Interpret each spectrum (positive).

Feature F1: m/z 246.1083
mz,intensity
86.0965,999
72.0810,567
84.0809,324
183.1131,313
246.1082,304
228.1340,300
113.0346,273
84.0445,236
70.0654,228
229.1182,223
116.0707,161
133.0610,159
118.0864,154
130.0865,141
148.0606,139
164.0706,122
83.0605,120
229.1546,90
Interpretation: Composition C9H16N3O5+; not identified further. This scan alone may not settle the call. RT 20 s.
Peak assignments: 70.0654 C4H8N+ | 72.0810 C4H10N+ | 83.0605 C4H7N2+ | 84.0445 C4H6NO+ | 84.0809 C5H10N+ | 86.0965 C5H12N+ | 113.0346 C4H5N2O2+ | 116.0707 C5H10NO2+ | 118.0864 C5H12NO2+ | 130.0865 C6H12NO2+ | 133.0610 C4H9N2O3+ | 148.0606 C5H10NO4+ (C4H6N2O lost) | 246.1082 C9H16N3O5+ precursor

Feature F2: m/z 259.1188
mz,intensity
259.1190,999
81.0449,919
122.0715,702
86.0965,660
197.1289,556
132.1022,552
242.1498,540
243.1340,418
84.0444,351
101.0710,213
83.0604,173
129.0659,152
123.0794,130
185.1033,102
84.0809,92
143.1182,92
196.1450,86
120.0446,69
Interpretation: Low-mass fragments fit 143.1182 C7H15N2O+, 122.0715 C6H8N3+, 101.0710 C4H9N2O+, 86.0965 C5H12N+, 84.0809 C5H10N+, 84.0444 C4H6NO+, 83.0604 C4H7N2+, 81.0449 C4H5N2+. Often a marker: 86.0965 (leucine or isoleucine immonium), 84.0444 (glutamate or glutamine fragment); isomers are possible. Formula candidates: C13H15N4O2+ (score 0.30, explains 71%). RT 39 s.

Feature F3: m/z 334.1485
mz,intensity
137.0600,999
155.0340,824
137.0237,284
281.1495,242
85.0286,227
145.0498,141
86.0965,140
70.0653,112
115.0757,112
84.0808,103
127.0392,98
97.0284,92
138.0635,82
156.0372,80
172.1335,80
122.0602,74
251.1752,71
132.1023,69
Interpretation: Low-mass fragments fit 172.1335 C9H18NO2+, 155.0340 C7H7O4+, 145.0498 C6H9O4+, 137.0600 C8H9O2+, 132.1023 C6H14NO2+, 127.0392 C6H7O3+, 122.0602 C7H8NO+, 115.0757 C6H11O2+, 97.0284 C5H5O2+, 86.0965 C5H12N+, 85.0286 C4H5O2+, 84.0808 C5H10N+, 70.0653 C4H8N+. RT 48 s.

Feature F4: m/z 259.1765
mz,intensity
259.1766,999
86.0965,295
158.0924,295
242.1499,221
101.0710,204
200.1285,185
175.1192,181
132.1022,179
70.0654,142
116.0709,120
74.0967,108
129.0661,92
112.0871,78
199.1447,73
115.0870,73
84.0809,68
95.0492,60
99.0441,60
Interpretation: [M+H]+ of C11H22N4O3; a weak lead is Arg-C5:0, CCCCC(=O)NC(CCCNC(=N)N)C(=O)O or something close to it. The candidate was generated in silico. RT 50 s.
Peak assignments: 70.0654 C4H8N+ | 74.0967 C4H12N+ | 84.0809 C5H10N+ | 86.0965 C5H12N+ | 95.0492 C6H7O+ | 99.0441 C5H7O2+ | 101.0710 C4H9N2O+ | 112.0871 C5H10N3+ | 115.0870 C5H11N2O+ | 116.0709 C5H10NO2+ | 129.0661 C5H9N2O2+ | 132.1022 C6H14NO2+ | 158.0924 C6H12N3O2+ | 175.1192 C6H15N4O2+ (C5H8O lost) | 199.1447 C10H19N2O2+ (CH4N2O lost) | 200.1285 C10H18NO3+ (CH5N3 lost) | 242.1499 C11H20N3O3+ (NH3 lost) | 259.1766 C11H23N4O3+ precursor
Possible structures for C11H22N4O3 [M+H]+ (probability): Arg-C5:0, CCCCC(=O)NC(CCCNC(=N)N)C(=O)O (in silico) 0.52 | CC(C)CC(=O)NC(CCCNC(=N)N)C(=O)O (in silico) 0.04 | something else 0.44

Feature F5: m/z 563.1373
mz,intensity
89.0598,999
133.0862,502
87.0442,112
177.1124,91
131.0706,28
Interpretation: [M+Na]+ of C24H28O14; a weak lead is COc1cc(C(=O)OCC2OC(OC(=O)c3cc(OC)c(O)c(OC)c3)C(O)C(O)C2O)cc(OC)c1O or something close to it. Another ion of the same compound would help confirm this. RT 160 s.
Peak assignments: 87.0442 C4H7O2+ | 89.0598 C4H9O2+ | 133.0862 C6H13O3+ | 177.1124 C8H17O4+

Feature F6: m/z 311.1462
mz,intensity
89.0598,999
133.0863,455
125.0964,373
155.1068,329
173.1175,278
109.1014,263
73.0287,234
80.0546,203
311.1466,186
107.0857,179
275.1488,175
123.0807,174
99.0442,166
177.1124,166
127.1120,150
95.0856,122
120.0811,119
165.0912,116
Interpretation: Low-mass fragments fit 173.1175 C9H17O3+, 155.1068 C9H15O2+, 133.0863 C6H13O3+, 127.1120 C8H15O+, 125.0964 C8H13O+, 123.0807 C8H11O+, 120.0811 C8H10N+, 109.1014 C8H13+, 107.0857 C8H11+, 99.0442 C5H7O2+, 95.0856 C7H11+, 89.0598 C4H9O2+, 73.0287 C3H5O2+. Often a marker: 133.0863 (polyethylene glycol unit), 89.0598 (polyethylene glycol unit); isomers are possible. RT 164 s.

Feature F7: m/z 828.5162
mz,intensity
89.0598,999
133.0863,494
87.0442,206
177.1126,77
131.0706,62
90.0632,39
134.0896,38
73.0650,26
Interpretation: [M+NH4]+ of C36H74O19; best candidate, uncertain: OCCOCCOCCOCCOCCOCCOCCOCCOCCOCCOCCOCCOCCOCCOCCOCCOCCOCCO. RT 180 s.
Peak assignments: 87.0442 C4H7O2+ | 89.0598 C4H9O2+ | 131.0706 C6H11O3+ | 133.0863 C6H13O3+ | 177.1126 C8H17O4+
Possible structures for C36H74O19 [M+NH4]+ (probability): OCCOCCOCCOCCOCCOCCOCCOCCOCCOCCOCCOCCOCCOCCOCCOCCOCCOCCO 0.70 | something else 0.30

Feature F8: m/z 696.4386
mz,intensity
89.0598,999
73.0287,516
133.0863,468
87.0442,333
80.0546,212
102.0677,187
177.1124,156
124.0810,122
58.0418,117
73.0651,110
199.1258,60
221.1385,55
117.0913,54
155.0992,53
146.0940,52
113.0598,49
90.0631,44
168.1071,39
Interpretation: [M+NH4]+ of C30H62O16; a weak lead is HO-PEG15-OH, OCCOCCOCCOCCOCCOCCOCCOCCOCCOCCOCCOCCOCCOCCOCCO or something close to it. This spectrum alone may not be enough to confirm it. RT 234 s.
Peak assignments: 73.0287 C3H5O2+ | 73.0651 C4H9O+ | 87.0442 C4H7O2+ | 89.0598 C4H9O2+ | 113.0598 C6H9O2+ | 117.0913 C6H13O2+ | 133.0863 C6H13O3+ | 177.1124 C8H17O4+ | 221.1385 C10H21O5+
Possible structures for C30H62O16 [M+NH4]+ (probability): HO-PEG15-OH, OCCOCCOCCOCCOCCOCCOCCOCCOCCOCCOCCOCCOCCOCCOCCO 0.27 | something else 0.73

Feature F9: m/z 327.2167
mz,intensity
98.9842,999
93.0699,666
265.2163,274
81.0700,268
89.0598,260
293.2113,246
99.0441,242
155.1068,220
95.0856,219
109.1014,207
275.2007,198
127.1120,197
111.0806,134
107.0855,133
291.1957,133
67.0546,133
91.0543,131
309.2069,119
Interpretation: Likely formula C18H30O5 ([M+H]+, ion C18H31O5+). RT 274 s.
Peak assignments: 67.0546 C5H7+ | 81.0700 C6H9+ | 91.0543 C7H7+ | 93.0699 C7H9+ | 95.0856 C7H11+ | 99.0441 C5H7O2+ | 107.0855 C8H11+ | 109.1014 C8H13+ | 111.0806 C7H11O+ | 127.1120 C8H15O+ | 155.1068 C9H15O2+ | 265.2163 C17H29O2+ (CH2O3 lost) | 291.1957 C18H27O3+ (2 H2O lost) | 309.2069 C18H29O4+ (H2O lost)

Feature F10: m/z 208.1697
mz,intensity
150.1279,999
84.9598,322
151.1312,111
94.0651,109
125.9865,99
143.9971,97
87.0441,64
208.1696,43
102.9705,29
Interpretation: Best ion formula, uncertain: C13H22NO+. RT 306 s.
Peak assignments: 94.0651 C6H8N+ | 150.1279 C10H16N+ (C3H6O lost) | 208.1696 C13H22NO+ precursor

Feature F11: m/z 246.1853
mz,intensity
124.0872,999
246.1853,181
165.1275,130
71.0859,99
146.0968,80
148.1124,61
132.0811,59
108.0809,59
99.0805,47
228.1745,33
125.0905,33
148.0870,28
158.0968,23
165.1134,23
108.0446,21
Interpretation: Low-mass fragments fit 165.1275 C11H17O+, 148.1124 C10H14N+, 146.0968 C10H12N+, 132.0811 C9H10N+, 108.0809 C7H10N+, 71.0859 C5H11+. RT 333 s.

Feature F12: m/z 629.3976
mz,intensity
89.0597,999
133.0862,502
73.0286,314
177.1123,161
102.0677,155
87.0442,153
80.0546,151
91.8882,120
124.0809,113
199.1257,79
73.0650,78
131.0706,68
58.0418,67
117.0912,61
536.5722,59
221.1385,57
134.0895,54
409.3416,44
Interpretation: Low-mass fragments fit 133.0862 C6H13O3+, 131.0706 C6H11O3+, 117.0912 C6H13O2+, 89.0597 C4H9O2+, 87.0442 C4H7O2+, 73.0650 C4H9O+, 73.0286 C3H5O2+. Often a marker: 133.0862 (polyethylene glycol unit), 89.0597 (polyethylene glycol unit); isomers are possible. RT 391 s.

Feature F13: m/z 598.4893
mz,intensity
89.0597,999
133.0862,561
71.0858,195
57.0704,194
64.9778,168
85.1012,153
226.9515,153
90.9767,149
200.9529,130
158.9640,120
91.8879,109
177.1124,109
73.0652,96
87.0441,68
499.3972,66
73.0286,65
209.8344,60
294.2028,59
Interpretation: [M+NH4]+ of C31H64O9; a weak lead is CCCCCCCCCCCCCCCOCCOCCOCCOCCOCCOCCOCCOCCO or something close to it. RT 416 s.
Peak assignments: 57.0704 C4H9+ | 71.0858 C5H11+ | 73.0286 C3H5O2+ | 73.0652 C4H9O+ | 85.1012 C6H13+ | 87.0441 C4H7O2+
Possible structures for C31H64O9 [M+NH4]+ (probability): CCCCCCCCCCCCCCCOCCOCCOCCOCCOCCOCCOCCOCCO 0.59 | something else 0.41

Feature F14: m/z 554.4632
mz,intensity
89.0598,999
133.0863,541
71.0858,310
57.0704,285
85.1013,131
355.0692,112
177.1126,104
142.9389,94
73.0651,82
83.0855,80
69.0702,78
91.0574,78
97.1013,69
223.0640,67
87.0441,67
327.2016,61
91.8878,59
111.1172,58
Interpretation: [M+NH4]+ of C29H60O8; a weak lead is CCCCCCCCCCCCCCCOCCOCCOCCOCCOCCOCCOCCO or something close to it. RT 418 s.
Peak assignments: 57.0704 C4H9+ | 69.0702 C5H9+ | 71.0858 C5H11+ | 73.0651 C4H9O+ | 83.0855 C6H11+ | 85.1013 C6H13+ | 87.0441 C4H7O2+ | 97.1013 C7H13+ | 111.1172 C8H15+ | 327.2016 C14H31O8+
Possible structures for C29H60O8 [M+NH4]+ (probability): CCCCCCCCCCCCCCCOCCOCCOCCOCCOCCOCCOCCO 0.62 | something else 0.38

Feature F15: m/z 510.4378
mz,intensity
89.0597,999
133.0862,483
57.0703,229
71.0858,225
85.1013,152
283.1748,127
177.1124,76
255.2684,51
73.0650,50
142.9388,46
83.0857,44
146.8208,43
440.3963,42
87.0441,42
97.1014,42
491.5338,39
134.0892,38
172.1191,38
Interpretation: [M+NH4]+ of C27H56O7; a weak lead is CCCCCCCCCCCCCCCOCCOCCOCCOCCOCCOCCO or something close to it. Likely class: Organooxygen compounds. RT 420 s.
Peak assignments: 57.0703 C4H9+ | 71.0858 C5H11+ | 73.0650 C4H9O+ | 83.0857 C6H11+ | 85.1013 C6H13+ | 87.0441 C4H7O2+ | 97.1014 C7H13+ | 255.2684 C17H35O+ | 283.1748 C12H27O7+
Possible structures for C27H56O7 [M+NH4]+ (probability): CCCCCCCCCCCCCCCOCCOCCOCCOCCOCCOCCO 0.63 | something else 0.37

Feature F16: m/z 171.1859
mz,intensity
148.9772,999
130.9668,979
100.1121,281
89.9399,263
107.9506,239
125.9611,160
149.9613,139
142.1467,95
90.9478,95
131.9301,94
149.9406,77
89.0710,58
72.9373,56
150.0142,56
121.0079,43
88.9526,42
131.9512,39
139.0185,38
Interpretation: Best ion formula, uncertain: C10H23N2+. This scan alone may not settle the call. Much of the strong signal is not assigned to this ion. RT 525 s.

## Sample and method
Organism: Homo sapiens
Acquired on: Q Exactive
Study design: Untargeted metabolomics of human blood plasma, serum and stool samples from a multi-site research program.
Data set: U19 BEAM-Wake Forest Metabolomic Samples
